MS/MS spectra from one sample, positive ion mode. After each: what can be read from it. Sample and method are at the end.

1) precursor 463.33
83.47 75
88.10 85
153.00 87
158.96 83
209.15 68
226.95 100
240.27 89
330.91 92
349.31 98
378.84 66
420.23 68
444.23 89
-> Best ion formula, uncertain: C30H48KO+. Another ion of the same compound would help confirm this. Eluted at 9.6 min.

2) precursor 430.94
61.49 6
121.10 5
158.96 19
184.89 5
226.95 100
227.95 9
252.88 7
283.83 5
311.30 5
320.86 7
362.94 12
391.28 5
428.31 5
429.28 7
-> Likely inorganic or metal-containing ion. This scan alone may not settle the call. Eluted at 10.4 min.

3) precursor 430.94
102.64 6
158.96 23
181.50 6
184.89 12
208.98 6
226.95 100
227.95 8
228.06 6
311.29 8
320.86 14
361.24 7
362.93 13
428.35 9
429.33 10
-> Likely inorganic or metal-containing ion. This scan alone may not settle the call. Eluted at 10.9 min.

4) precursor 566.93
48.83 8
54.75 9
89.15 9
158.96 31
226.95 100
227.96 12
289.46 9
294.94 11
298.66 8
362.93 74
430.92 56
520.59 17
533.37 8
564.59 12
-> Likely inorganic or metal-containing ion. This scan alone may not settle the call. Eluted at 11.4 min.

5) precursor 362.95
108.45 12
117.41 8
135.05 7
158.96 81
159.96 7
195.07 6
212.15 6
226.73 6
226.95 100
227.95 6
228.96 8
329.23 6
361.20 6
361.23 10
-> Likely inorganic or metal-containing ion. This scan alone may not settle the call. Eluted at 12.0 min.

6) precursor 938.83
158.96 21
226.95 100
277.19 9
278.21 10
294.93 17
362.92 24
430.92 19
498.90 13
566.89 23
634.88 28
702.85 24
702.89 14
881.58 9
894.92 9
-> Best ion formula, uncertain: C60H108NO6+. This scan alone may not settle the call. Eluted at 12.1 min.

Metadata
Organism or sample type: Cyanobacteria
MS platform: maXis
Preparation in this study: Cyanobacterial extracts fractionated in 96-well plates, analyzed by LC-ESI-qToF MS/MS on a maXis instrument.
Run details: method: LC-ESI-qToF MS/MS, maXis
Study: Cyanobacteria
